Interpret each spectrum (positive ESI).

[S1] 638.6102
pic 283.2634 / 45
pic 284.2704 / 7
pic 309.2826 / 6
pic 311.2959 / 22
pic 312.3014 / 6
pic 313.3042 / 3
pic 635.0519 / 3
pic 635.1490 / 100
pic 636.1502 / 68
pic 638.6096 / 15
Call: Ion formula probably C40H80NO4+. A better scan would help confirm this. Much of the strong signal is not assigned to this ion. Retention 9.1 min.

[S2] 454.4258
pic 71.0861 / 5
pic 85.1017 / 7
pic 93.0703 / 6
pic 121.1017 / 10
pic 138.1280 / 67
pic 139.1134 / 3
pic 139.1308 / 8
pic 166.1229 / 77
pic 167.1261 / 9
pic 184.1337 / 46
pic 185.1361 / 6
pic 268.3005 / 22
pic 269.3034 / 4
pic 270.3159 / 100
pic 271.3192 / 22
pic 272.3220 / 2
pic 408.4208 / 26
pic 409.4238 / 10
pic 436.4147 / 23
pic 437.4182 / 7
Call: Tentatively 10-(octadecylamino)-10-oxodecanoic acid, CCCCCCCCCCCCCCCCCCNC(=O)CCCCCCCCC(=O)O or a related isomer (C28H55NO3, [M+H]+). Retention 9.3 min.
Peak assignments: 71.0861: C5H11+ | 85.1017: C6H13+ | 93.0703: C7H9+ | 121.1017: C9H13+ | 138.1280: C9H16N+ | 166.1229: C10H16NO+ | 184.1337: C10H18NO2+ | 268.3005: C18H38N+ | 270.3159: C18H40N+ | 408.4208: C27H54NO+ (CH2O2 lost) | 436.4147: C28H54NO2+ (H2O lost)
Chance of each structure for C28H55NO3 [M+H]+: 10-(octadecylamino)-10-oxodecanoic acid, CCCCCCCCCCCCCCCCCCNC(=O)CCCCCCCCC(=O)O: 0.69 | something else: 0.31

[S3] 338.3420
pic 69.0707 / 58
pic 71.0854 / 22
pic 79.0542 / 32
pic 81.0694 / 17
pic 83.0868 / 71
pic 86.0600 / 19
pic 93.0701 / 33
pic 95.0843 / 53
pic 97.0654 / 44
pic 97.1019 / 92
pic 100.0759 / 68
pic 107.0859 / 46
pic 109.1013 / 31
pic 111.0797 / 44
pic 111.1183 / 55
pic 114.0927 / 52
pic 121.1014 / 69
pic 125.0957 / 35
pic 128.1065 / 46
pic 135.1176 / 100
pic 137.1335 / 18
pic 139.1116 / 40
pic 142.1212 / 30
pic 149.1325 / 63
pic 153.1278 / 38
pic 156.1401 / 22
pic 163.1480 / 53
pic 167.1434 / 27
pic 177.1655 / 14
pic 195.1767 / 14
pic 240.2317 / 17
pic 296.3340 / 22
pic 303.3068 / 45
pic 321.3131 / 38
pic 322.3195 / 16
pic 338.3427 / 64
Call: Ion C22H44NO+, likely [M+H]+ of C22H43NO; structure open. Likely class: Fatty Acyls. Retention 9.3 min.
Peak assignments: 69.0707: C5H9+ | 71.0854: C5H11+ | 79.0542: C6H7+ | 81.0694: C6H9+ | 86.0600: C4H8NO+ | 93.0701: C7H9+ | 97.0654: C6H9O+ | 97.1019: C7H13+ | 100.0759: C5H10NO+ | 107.0859: C8H11+ | 109.1013: C8H13+ | 111.0797: C7H11O+ | 121.1014: C9H13+ | 125.0957: C8H13O+ | 128.1065: C7H14NO+ | 135.1176: C10H15+ | 137.1335: C10H17+ | 139.1116: C9H15O+ | 149.1325: C11H17+ | 153.1278: C10H17O+ | 163.1480: C12H19+ | 167.1434: C11H19O+ | 338.3427: precursor

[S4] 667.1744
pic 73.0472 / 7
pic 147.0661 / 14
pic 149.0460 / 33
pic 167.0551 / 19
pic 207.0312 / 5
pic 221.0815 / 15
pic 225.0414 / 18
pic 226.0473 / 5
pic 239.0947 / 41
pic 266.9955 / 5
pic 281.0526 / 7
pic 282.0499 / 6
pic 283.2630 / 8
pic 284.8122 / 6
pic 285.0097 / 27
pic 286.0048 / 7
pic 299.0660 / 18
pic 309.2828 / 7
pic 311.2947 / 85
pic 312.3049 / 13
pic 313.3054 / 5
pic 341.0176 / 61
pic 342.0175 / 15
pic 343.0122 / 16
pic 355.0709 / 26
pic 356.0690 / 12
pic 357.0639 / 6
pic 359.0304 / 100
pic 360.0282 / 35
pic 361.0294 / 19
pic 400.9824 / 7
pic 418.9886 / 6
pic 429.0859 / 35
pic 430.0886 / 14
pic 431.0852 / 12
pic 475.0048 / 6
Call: Likely siloxane background ion. Retention 9.6 min.

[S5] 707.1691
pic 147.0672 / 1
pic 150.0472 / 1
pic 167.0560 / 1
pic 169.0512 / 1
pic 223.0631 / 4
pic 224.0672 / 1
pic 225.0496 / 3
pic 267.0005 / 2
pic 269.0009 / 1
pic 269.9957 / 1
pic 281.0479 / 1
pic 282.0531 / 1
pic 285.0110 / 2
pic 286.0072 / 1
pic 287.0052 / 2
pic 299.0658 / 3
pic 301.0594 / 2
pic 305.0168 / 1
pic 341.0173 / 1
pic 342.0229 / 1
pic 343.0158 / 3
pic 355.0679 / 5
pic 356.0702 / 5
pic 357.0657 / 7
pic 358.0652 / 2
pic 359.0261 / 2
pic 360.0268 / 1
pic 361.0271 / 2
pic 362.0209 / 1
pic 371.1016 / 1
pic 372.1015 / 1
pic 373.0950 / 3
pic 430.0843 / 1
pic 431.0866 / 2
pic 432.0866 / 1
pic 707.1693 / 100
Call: By mass alone: 169.0512 C9H5N4+, 147.0672 C7H7N4+. No confident formula. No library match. Retention 9.6 min.

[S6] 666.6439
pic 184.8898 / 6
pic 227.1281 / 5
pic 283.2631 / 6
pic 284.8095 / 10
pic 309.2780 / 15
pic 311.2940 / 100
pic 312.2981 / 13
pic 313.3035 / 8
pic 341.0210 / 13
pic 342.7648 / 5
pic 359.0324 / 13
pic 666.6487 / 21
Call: Likely siloxane background ion. A better scan would help confirm this. Retention 9.6 min.

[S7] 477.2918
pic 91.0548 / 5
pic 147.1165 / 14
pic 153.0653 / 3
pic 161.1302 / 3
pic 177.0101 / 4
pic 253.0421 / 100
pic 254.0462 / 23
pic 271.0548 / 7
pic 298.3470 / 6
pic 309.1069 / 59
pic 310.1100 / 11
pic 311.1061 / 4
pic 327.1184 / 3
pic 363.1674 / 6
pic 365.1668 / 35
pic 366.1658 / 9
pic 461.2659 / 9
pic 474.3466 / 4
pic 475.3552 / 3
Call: By mass alone: 147.1165 C11H15+, 91.0548 C7H7+. No confident formula. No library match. Retention 9.8 min.

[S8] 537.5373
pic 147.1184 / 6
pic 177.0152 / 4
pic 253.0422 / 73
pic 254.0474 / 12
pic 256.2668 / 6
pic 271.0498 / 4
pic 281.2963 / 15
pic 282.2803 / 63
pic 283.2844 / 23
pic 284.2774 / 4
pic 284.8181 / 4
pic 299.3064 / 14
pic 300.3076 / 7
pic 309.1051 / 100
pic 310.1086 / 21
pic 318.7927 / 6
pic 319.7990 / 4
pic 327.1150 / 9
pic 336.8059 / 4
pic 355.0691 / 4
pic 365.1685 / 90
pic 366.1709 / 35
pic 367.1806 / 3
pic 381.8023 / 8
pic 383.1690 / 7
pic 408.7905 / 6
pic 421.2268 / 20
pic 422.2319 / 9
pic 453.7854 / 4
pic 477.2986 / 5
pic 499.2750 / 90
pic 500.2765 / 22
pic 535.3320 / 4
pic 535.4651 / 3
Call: The ion is C34H69N2O2+. Much of the strong signal is not assigned to this ion. Retention 9.8 min.

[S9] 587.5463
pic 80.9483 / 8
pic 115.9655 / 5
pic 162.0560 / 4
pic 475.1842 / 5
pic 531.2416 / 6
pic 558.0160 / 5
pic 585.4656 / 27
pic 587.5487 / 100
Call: The ion is C36H72N2NaO2+. Another ion of the same compound would help confirm this. Retention 9.9 min.

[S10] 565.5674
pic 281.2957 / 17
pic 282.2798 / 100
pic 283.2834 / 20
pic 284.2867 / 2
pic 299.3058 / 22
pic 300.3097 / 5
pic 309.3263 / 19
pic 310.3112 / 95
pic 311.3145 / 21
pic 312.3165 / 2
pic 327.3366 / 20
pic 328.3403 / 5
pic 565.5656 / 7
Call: [M+H]+ of C36H72N2O2; probably N-[2-(hexadecanoylamino)ethyl]octadecanamide, CCCCCCCCCCCCCCCCCC(=O)NCCNC(=O)CCCCCCCCCCCCCCC or a near isomer. Retention 10.1 min.
Peak assignments: 281.2957: C18H37N2+ | 282.2798: C18H36NO+ | 299.3058: C18H39N2O+ | 309.3263: C20H41N2+ | 310.3112: C20H40NO+ | 327.3366: C20H43N2O+ | 565.5656: precursor
Chance of each structure for C36H72N2O2 [M+H]+: N-[2-(hexadecanoylamino)ethyl]octadecanamide, CCCCCCCCCCCCCCCCCC(=O)NCCNC(=O)CCCCCCCCCCCCCCC: 0.73 | something else: 0.27

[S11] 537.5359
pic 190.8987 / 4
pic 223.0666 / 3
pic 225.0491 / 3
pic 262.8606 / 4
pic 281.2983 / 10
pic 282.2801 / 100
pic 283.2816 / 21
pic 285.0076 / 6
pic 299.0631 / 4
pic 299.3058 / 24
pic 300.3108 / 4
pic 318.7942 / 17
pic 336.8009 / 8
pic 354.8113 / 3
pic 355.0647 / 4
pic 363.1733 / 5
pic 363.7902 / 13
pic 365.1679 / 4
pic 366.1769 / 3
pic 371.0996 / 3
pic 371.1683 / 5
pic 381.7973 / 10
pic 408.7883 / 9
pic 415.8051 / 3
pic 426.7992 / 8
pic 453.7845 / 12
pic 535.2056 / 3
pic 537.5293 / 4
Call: Tentatively N-[2-(hexadecanoylamino)ethyl]hexadecanamide, CCCCCCCCCCCCCCCC(=O)NCCNC(=O)CCCCCCCCCCCCCCC or a related isomer (C34H68N2O2, [M+H]+). Retention 10.5 min.
Peak assignments: 282.2801: C18H36NO+ | 299.3058: C18H39N2O+
Chance of each structure for C34H68N2O2 [M+H]+: N-[2-(hexadecanoylamino)ethyl]hexadecanamide, CCCCCCCCCCCCCCCC(=O)NCCNC(=O)CCCCCCCCCCCCCCC: 0.64 | something else: 0.36

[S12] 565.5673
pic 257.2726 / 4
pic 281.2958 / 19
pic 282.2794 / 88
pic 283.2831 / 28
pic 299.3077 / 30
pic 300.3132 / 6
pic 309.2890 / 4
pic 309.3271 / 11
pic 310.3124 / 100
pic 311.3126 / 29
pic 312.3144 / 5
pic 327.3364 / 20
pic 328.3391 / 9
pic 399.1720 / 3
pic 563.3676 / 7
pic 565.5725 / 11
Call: [M+H]+ of C36H72N2O2; probably N-[2-(hexadecanoylamino)ethyl]octadecanamide, CCCCCCCCCCCCCCCCCC(=O)NCCNC(=O)CCCCCCCCCCCCCCC or a near isomer. Retention 10.6 min.
Peak assignments: 281.2958: C18H37N2+ | 282.2794: C18H36NO+ | 309.3271: C20H41N2+ | 310.3124: C20H40NO+ | 327.3364: C20H43N2O+ | 565.5725: precursor
Chance of each structure for C36H72N2O2 [M+H]+: N-[2-(hexadecanoylamino)ethyl]octadecanamide, CCCCCCCCCCCCCCCCCC(=O)NCCNC(=O)CCCCCCCCCCCCCCC: 0.73 | something else: 0.27

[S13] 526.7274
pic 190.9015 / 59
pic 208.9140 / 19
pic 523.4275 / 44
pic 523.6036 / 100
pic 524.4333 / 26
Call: Likely inorganic or metal-containing ion. Retention 10.7 min.

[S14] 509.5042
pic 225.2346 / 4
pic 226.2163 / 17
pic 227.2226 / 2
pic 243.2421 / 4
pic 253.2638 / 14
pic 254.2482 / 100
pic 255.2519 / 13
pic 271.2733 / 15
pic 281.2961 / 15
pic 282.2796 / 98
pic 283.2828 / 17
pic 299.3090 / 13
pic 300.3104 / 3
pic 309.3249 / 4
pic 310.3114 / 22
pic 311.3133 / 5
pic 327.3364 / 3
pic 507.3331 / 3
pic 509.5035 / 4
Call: Tentatively N-[2-(tetradecanoylamino)ethyl]hexadecanamide, CCCCCCCCCCCCCCCC(=O)NCCNC(=O)CCCCCCCCCCCCC or a related isomer (C32H64N2O2, [M+H]+). Retention 10.7 min.
Peak assignments: 226.2163: C14H28NO+ | 253.2638: C16H33N2+ | 254.2482: C16H32NO+ | 281.2961: C18H37N2+ | 282.2796: C18H36NO+ | 310.3114: C20H40NO+ | 509.5035: precursor
Chance of each structure for C32H64N2O2 [M+H]+: N-[2-(tetradecanoylamino)ethyl]hexadecanamide, CCCCCCCCCCCCCCCC(=O)NCCNC(=O)CCCCCCCCCCCCC: 0.50 | something else: 0.50

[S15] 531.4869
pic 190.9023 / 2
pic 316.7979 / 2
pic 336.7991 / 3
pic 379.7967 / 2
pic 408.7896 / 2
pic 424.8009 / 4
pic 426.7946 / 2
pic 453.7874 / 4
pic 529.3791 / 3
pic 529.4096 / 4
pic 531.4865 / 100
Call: The ion is C32H64N2NaO2+. Another ion of the same compound would help confirm this. Retention 10.7 min.

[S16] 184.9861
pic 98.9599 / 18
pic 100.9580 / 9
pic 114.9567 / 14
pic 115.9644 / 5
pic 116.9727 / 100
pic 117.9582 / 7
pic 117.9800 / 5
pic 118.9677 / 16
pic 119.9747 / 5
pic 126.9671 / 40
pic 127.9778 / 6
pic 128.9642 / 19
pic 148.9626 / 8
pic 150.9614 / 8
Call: Likely inorganic or metal-containing ion. Retention 10.9 min.

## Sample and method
Species: Acinonyx jubatus
MS platform: maXis
Sample: time: day 10 of diet change; health: healthy; material: feces
Study: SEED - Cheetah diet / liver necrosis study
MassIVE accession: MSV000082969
